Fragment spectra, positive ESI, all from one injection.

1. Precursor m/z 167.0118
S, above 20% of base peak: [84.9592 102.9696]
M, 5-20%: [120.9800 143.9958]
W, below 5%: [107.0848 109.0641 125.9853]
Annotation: Likely inorganic or metal-containing ion. Retention 251 s.

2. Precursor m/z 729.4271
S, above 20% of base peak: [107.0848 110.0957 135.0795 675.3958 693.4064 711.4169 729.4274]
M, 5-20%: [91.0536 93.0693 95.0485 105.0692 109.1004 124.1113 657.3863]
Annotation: C40H61N2O10+; most likely C40H60N2O10 as [M+H]+. No structure assigned. Retention 316 s.
Peak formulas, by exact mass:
- 91.0536: C7H7+
- 93.0693: C7H9+
- 95.0485: C6H7O+
- 105.0692: C8H9+
- 107.0848: C8H11+
- 109.1004: C8H13+
- 110.0957: C7H12N+
- 124.1113: C8H14N+
- 135.0795: C9H11O+
- 657.3863: C40H53N2O6+
- 675.3958: C40H55N2O7+
- 693.4064: C40H57N2O8+
- 711.4169: C40H59N2O9+
- 729.4274: C40H61N2O10+ (precursor)

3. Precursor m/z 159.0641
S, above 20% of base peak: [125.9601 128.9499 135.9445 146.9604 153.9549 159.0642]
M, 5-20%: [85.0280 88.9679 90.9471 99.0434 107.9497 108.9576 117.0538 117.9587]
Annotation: Likely inorganic or metal-containing ion. Retention 255 s.

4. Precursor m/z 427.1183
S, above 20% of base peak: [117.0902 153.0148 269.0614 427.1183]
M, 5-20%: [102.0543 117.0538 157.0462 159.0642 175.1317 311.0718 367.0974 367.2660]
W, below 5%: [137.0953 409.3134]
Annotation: C17H24NaO11+; most likely C17H24O11 as [M+Na]+. No structure assigned. Class: Glycerolipids. A better scan would help confirm this. Retention 374 s.
Peak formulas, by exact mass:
- 117.0538: C5H9O3+
- 117.0902: C6H13O2+
- 137.0953: C9H13O+
- 153.0148: C5H6NaO4+
- 157.0462: C5H10NaO4+
- 159.0642: C7H11O4+
- 175.1317: C9H19O3+
- 269.0614: C10H14NaO7+
- 311.0718: C12H16NaO8+
- 367.0974: C15H20NaO9+
- 427.1183: C17H24NaO11+ (precursor)

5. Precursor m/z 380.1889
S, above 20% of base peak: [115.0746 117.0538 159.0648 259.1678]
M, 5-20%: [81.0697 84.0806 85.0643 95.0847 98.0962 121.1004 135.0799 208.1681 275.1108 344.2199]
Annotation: Tentative composition C16H30NO9+. The call may need more than this one scan. Retention 380 s.
Possible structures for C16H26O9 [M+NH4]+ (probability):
- CC(O)CC(=O)OC(C)CC(=O)OC(C)CC(=O)OC(C)CC(=O)O 0.18
- other 0.82
Peak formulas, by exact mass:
- 81.0697: C6H9+
- 85.0643: C5H9O+
- 95.0847: C7H11+
- 115.0746: C6H11O2+
- 117.0538: C5H9O3+
- 121.1004: C9H13+
- 135.0799: C9H11O+
- 159.0648: C7H11O4+
- 208.1681: C13H22NO+
- 275.1108: C12H19O7+

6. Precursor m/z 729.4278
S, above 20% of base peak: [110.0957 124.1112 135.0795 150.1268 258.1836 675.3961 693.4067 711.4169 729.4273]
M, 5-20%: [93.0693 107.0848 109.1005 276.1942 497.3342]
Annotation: C40H61N2O10+; most likely C40H60N2O10 as [M+H]+. No structure assigned. Retention 334 s.
Peak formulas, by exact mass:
- 93.0693: C7H9+
- 107.0848: C8H11+
- 109.1005: C8H13+
- 110.0957: C7H12N+
- 124.1112: C8H14N+
- 135.0795: C9H11O+
- 150.1268: C10H16N+
- 258.1836: C17H24NO+
- 276.1942: C17H26NO2+
- 497.3342: C30H45N2O4+
- 675.3961: C40H55N2O7+
- 693.4067: C40H57N2O8+
- 711.4169: C40H59N2O9+
- 729.4273: C40H61N2O10+ (precursor)

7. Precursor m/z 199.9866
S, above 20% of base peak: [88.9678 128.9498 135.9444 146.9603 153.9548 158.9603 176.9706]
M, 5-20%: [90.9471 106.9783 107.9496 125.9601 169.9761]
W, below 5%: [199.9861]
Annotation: Likely inorganic or metal-containing ion. Retention 251 s.

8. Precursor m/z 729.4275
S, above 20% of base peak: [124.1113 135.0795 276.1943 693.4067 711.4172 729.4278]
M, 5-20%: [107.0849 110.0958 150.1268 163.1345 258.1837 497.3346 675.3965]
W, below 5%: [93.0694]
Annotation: C40H61N2O10+; most likely C40H60N2O10 as [M+H]+. No structure assigned. Retention 328 s.
Peak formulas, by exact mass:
- 93.0694: C7H9+
- 107.0849: C8H11+
- 110.0958: C7H12N+
- 124.1113: C8H14N+
- 135.0795: C9H11O+
- 150.1268: C10H16N+
- 163.1345: C11H17N+•
- 258.1837: C17H24NO+
- 276.1943: C17H26NO2+
- 497.3346: C30H45N2O4+
- 675.3965: C40H55N2O7+
- 693.4067: C40H57N2O8+
- 711.4172: C40H59N2O9+
- 729.4278: C40H61N2O10+ (precursor)

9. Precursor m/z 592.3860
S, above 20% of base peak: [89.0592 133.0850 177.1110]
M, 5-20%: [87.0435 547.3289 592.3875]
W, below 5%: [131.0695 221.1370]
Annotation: C26H58NO13+; most likely C26H54O13 as [M+NH4]+. No structure assigned. Class: Organooxygen compounds. Retention 256 s.
Possible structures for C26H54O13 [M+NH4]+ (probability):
- CCOCCOCCOCCOCCOCCOCCOCCOCCOCCOCCOCCOCCO 0.43
- OCCOCCOCCOCCOCCOCCCCOCCOCCOCCOCCOCCOCCO 0.05
- other 0.52
Peak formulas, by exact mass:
- 87.0435: C4H7O2+
- 89.0592: C4H9O2+
- 131.0695: C6H11O3+
- 133.0850: C6H13O3+
- 177.1110: C8H17O4+
- 221.1370: C10H21O5+
- 547.3289: C24H51O13+
- 592.3875: C26H58NO13+ (precursor)

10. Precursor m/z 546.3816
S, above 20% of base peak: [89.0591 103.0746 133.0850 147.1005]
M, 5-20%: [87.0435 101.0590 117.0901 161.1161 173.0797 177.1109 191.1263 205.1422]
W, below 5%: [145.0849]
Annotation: Tentative composition C25H56NO11+. Retention 350 s.
Possible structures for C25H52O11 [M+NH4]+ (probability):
- CCCCOCCOCCOCCOCCOCCOCCOCCOCCOCCOCCOC 0.24
- other 0.76
Peak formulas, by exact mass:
- 87.0435: C4H7O2+
- 89.0591: C4H9O2+
- 101.0590: C5H9O2+
- 103.0746: C5H11O2+
- 117.0901: C6H13O2+
- 133.0850: C6H13O3+
- 145.0849: C7H13O3+
- 147.1005: C7H15O3+
- 161.1161: C8H17O3+
- 173.0797: C8H13O4+
- 177.1109: C8H17O4+
- 191.1263: C9H19O4+
- 205.1422: C10H21O4+

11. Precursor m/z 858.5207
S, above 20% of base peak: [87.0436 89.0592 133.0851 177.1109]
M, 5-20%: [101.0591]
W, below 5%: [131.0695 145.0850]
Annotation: Tentative composition C37H80NO20+. Retention 293 s.
Peak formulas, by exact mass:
- 87.0436: C4H7O2+
- 89.0592: C4H9O2+
- 101.0591: C5H9O2+
- 131.0695: C6H11O3+
- 133.0851: C6H13O3+
- 145.0850: C7H13O3+
- 177.1109: C8H17O4+

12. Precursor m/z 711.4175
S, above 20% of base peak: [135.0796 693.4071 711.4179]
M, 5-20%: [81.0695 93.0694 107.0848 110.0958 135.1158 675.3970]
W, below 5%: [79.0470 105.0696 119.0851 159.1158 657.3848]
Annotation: Tentative composition C40H59N2O9+. Retention 343 s.
Peak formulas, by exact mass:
- 81.0695: C6H9+
- 93.0694: C7H9+
- 105.0696: C8H9+
- 107.0848: C8H11+
- 110.0958: C7H12N+
- 119.0851: C9H11+
- 135.0796: C9H11O+
- 135.1158: C10H15+
- 159.1158: C12H15+
- 657.3848: C40H53N2O6+
- 675.3970: C40H55N2O7+
- 693.4071: C40H57N2O8+
- 711.4179: C40H59N2O9+ (precursor)

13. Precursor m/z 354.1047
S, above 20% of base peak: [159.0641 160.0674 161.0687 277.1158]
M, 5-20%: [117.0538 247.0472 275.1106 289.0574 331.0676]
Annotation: Small ions: 159.0641 C7H11O4+, 117.0538 C5H9O3+. Retention 368 s.

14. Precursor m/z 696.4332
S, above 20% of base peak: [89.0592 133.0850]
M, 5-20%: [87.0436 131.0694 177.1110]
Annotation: Likely HO-PEG15-OH, OCCOCCOCCOCCOCCOCCOCCOCCOCCOCCOCCOCCOCCOCCOCCO (C30H62O16, [M+NH4]+). Class: Organooxygen compounds. Retention 286 s.
Possible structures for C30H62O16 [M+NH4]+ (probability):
- HO-PEG15-OH, OCCOCCOCCOCCOCCOCCOCCOCCOCCOCCOCCOCCOCCOCCOCCO 0.89
- other 0.11
Peak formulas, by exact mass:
- 87.0436: C4H7O2+
- 89.0592: C4H9O2+ (piece *CCOCCO)
- 131.0694: C6H11O3+
- 133.0850: C6H13O3+ (piece *CCOCCOCCO)
- 177.1110: C8H17O4+ (piece *CCOCCOCCOCCO)

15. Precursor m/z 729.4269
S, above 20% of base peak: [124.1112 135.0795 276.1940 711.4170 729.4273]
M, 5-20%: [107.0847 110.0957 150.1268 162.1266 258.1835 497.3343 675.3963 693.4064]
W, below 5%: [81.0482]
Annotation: C40H61N2O10+; most likely C40H60N2O10 as [M+H]+. No structure assigned. Retention 309 s.
Peak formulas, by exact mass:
- 107.0847: C8H11+
- 110.0957: C7H12N+
- 124.1112: C8H14N+
- 135.0795: C9H11O+
- 150.1268: C10H16N+
- 162.1266: C11H16N+
- 258.1835: C17H24NO+
- 276.1940: C17H26NO2+
- 497.3343: C30H45N2O4+
- 675.3963: C40H55N2O7+
- 693.4064: C40H57N2O8+
- 711.4170: C40H59N2O9+
- 729.4273: C40H61N2O10+ (precursor)

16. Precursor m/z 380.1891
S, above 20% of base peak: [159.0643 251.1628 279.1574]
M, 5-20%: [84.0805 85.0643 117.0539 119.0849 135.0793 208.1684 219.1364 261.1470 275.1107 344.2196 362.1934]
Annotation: Candidate ion formulas, none certain: C16H30NO9+, score 0.33. Small ions: 159.0643 C7H11O4+, 135.0793 C9H11O+, 119.0849 C9H11+, 117.0539 C5H9O3+, 85.0643 C5H9O+, 84.0805 C5H10N+. Retention 374 s.

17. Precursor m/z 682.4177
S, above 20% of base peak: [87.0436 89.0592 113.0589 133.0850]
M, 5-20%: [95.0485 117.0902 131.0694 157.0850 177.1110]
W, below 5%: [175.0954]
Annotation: C29H64NO16+; most likely C29H60O16 as [M+NH4]+. No structure assigned. Retention 279 s.
Peak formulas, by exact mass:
- 87.0436: C4H7O2+
- 89.0592: C4H9O2+
- 95.0485: C6H7O+
- 113.0589: C6H9O2+
- 117.0902: C6H13O2+
- 131.0694: C6H11O3+
- 133.0850: C6H13O3+
- 157.0850: C8H13O3+
- 175.0954: C8H15O4+
- 177.1110: C8H17O4+

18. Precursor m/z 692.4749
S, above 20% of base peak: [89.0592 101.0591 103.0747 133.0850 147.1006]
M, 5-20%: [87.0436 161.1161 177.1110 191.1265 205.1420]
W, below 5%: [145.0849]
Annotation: C32H70NO14+; most likely C32H66O14 as [M+NH4]+. No structure assigned. Class: Organooxygen compounds. Retention 391 s.
Peak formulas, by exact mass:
- 87.0436: C4H7O2+
- 89.0592: C4H9O2+
- 101.0591: C5H9O2+
- 103.0747: C5H11O2+
- 133.0850: C6H13O3+
- 145.0849: C7H13O3+
- 147.1006: C7H15O3+
- 161.1161: C8H17O3+
- 177.1110: C8H17O4+
- 191.1265: C9H19O4+
- 205.1420: C10H21O4+

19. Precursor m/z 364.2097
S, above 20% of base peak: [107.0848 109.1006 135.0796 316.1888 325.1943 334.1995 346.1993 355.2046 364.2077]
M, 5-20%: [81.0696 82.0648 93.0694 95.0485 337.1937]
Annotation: Neutral losses: H2O to 346.1993, CH2O to 334.1995. Small ions: 135.0796 C9H11O+, 109.1006 C8H13+, 107.0848 C8H11+, 95.0485 C6H7O+, 93.0694 C7H9+, 82.0648 C5H8N+, 81.0696 C6H9+. Retention 330 s.

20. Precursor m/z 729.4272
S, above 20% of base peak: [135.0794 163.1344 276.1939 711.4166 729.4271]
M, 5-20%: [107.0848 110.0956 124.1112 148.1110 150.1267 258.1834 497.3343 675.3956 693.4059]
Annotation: C40H61N2O10+; most likely C40H60N2O10 as [M+H]+. No structure assigned. Retention 322 s.
Peak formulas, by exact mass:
- 107.0848: C8H11+
- 110.0956: C7H12N+
- 124.1112: C8H14N+
- 135.0794: C9H11O+
- 148.1110: C10H14N+
- 150.1267: C10H16N+
- 163.1344: C11H17N+•
- 258.1834: C17H24NO+
- 276.1939: C17H26NO2+
- 497.3343: C30H45N2O4+
- 675.3956: C40H55N2O7+
- 693.4059: C40H57N2O8+
- 711.4166: C40H59N2O9+
- 729.4271: C40H61N2O10+ (precursor)

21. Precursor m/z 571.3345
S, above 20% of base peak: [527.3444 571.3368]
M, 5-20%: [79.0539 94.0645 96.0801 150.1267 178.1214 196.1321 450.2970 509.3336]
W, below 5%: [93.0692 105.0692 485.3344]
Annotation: C32H47N2O7+; most likely C32H46N2O7 as [M+H]+. No structure assigned. Retention 349 s.
Peak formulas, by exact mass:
- 79.0539: C6H7+
- 93.0692: C7H9+
- 94.0645: C6H8N+
- 96.0801: C6H10N+
- 105.0692: C8H9+
- 150.1267: C10H16N+
- 178.1214: C11H16NO+
- 196.1321: C11H18NO2+
- 450.2970: C29H40NO3+
- 485.3344: C29H45N2O4+
- 509.3336: C31H45N2O4+
- 527.3444: C31H47N2O5+
- 571.3368: C32H47N2O7+ (precursor)

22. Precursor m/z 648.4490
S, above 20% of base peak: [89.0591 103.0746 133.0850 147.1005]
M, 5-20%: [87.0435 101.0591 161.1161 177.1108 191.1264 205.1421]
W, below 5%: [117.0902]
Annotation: C30H66NO13+; most likely C30H62O13 as [M+NH4]+. No structure assigned. Class: Organooxygen compounds. Retention 391 s.
Peak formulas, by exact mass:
- 87.0435: C4H7O2+
- 89.0591: C4H9O2+
- 101.0591: C5H9O2+
- 103.0746: C5H11O2+
- 117.0902: C6H13O2+
- 133.0850: C6H13O3+
- 147.1005: C7H15O3+
- 161.1161: C8H17O3+
- 177.1108: C8H17O4+
- 191.1264: C9H19O4+
- 205.1421: C10H21O4+

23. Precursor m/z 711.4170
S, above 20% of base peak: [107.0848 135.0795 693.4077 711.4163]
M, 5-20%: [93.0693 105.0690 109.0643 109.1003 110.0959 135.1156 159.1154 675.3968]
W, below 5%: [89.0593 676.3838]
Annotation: Tentative composition C40H59N2O9+. Retention 349 s.
Peak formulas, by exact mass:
- 93.0693: C7H9+
- 105.0690: C8H9+
- 107.0848: C8H11+
- 109.0643: C7H9O+
- 109.1003: C8H13+
- 110.0959: C7H12N+
- 135.0795: C9H11O+
- 135.1156: C10H15+
- 159.1154: C12H15+
- 675.3968: C40H55N2O7+
- 693.4077: C40H57N2O8+
- 711.4163: C40H59N2O9+ (precursor)

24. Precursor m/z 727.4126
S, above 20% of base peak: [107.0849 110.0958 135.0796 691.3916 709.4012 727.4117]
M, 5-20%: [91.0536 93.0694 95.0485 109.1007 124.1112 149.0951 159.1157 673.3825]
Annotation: Candidate ion formulas, none certain: C40H59N2O10+, score 0.61; C41H63N2O5S2+, score 0.09. The first would be C40H58N2O10 as [M+H]+. Assuming C40H59N2O10+: assigned ions: 709.4012 C40H57N2O9+, 691.3916 C40H55N2O8+, 159.1157 C12H15+, 149.0951 C10H13O+, 135.0796 C9H11O+, 124.1112 C8H14N+, 110.0958 C7H12N+, 109.1007 C8H13+, 107.0849 C8H11+, 95.0485 C6H7O+, 93.0694 C7H9+, 91.0536 C7H7+. Neutral losses: H2O to 709.4012, 2 H2O to 691.3916, 3 H2O to 673.3825. Retention 347 s.

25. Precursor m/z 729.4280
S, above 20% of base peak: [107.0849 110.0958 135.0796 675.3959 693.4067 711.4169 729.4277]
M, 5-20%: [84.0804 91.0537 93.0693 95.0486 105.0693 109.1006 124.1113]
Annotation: C40H61N2O10+; most likely C40H60N2O10 as [M+H]+. No structure assigned. Retention 340 s.
Peak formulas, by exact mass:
- 84.0804: C5H10N+
- 91.0537: C7H7+
- 93.0693: C7H9+
- 95.0486: C6H7O+
- 105.0693: C8H9+
- 107.0849: C8H11+
- 109.1006: C8H13+
- 110.0958: C7H12N+
- 124.1113: C8H14N+
- 135.0796: C9H11O+
- 675.3959: C40H55N2O7+
- 693.4067: C40H57N2O8+
- 711.4169: C40H59N2O9+
- 729.4277: C40H61N2O10+ (precursor)

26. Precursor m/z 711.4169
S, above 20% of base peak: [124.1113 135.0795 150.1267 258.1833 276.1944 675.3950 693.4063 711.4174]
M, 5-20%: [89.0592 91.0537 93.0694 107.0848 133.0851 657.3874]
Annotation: Tentative composition C40H59N2O9+. Retention 285 s.
Peak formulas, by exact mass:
- 91.0537: C7H7+
- 93.0694: C7H9+
- 107.0848: C8H11+
- 124.1113: C8H14N+
- 135.0795: C9H11O+
- 150.1267: C10H16N+
- 258.1833: C17H24NO+
- 276.1944: C17H26NO2+
- 657.3874: C40H53N2O6+
- 675.3950: C40H55N2O7+
- 693.4063: C40H57N2O8+
- 711.4174: C40H59N2O9+ (precursor)

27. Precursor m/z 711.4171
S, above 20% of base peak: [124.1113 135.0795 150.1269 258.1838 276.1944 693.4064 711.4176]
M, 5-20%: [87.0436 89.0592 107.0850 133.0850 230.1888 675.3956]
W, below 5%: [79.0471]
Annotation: Tentative composition C40H59N2O9+. This ion alone may not settle the call. Retention 278 s.
Peak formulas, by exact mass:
- 87.0436: C4H7O2+
- 107.0850: C8H11+
- 124.1113: C8H14N+
- 135.0795: C9H11O+
- 150.1269: C10H16N+
- 230.1888: C16H24N+
- 258.1838: C17H24NO+
- 276.1944: C17H26NO2+
- 675.3956: C40H55N2O7+
- 693.4064: C40H57N2O8+
- 711.4176: C40H59N2O9+ (precursor)

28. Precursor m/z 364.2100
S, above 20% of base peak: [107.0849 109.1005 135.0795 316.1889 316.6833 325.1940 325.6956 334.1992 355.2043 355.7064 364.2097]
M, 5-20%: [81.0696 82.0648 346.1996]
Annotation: Neutral losses: H2O to 346.1996, CH2O to 334.1992. Small ions: 135.0795 C9H11O+, 109.1005 C8H13+, 107.0849 C8H11+, 82.0648 C5H8N+, 81.0696 C6H9+. Retention 339 s.

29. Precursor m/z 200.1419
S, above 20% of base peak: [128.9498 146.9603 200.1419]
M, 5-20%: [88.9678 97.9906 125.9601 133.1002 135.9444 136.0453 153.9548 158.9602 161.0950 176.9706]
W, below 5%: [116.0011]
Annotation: Likely inorganic or metal-containing ion. Retention 284 s.

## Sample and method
Source given for the study: environmental samples
Mass spectrometer: Q Exactive
Study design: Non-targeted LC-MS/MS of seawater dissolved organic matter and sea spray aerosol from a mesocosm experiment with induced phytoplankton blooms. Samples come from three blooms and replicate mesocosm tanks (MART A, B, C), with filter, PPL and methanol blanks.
Run details: material: sea spray aerosol; time: time point A; bloom: 2; setting: BEAST 2018 mesocosm experiment
Data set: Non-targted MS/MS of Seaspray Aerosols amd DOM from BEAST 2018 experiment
Keywords: DOM, Seaspray, Aerosol
